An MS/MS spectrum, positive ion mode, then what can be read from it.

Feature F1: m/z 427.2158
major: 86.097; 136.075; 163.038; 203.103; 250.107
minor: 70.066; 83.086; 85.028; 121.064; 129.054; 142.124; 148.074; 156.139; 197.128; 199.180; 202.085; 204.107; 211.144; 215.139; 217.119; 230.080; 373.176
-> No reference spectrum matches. Formula: undetermined. Small ions: 156.139 C9H18NO+, 85.028 C4H5O2+, 83.086 C6H11+. RT = 135 s

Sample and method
Source given for the study: food metagenome
Mass spectrometer: maXis
Run details: time: day 21 of fermentation; material: supernatant from fermenting juice; strain: apple variety Ribston Pippen; method: C18 reverse phase, positive ESI, maXis Impact HD; extract: methanol; latitude and longitude as deposited: 33.07 N, 116.59 W
Data set: GFOP - Food - Plate1-26;28
Tags: Food, Global FoodOmics, GFOP, Beverage
MassIVE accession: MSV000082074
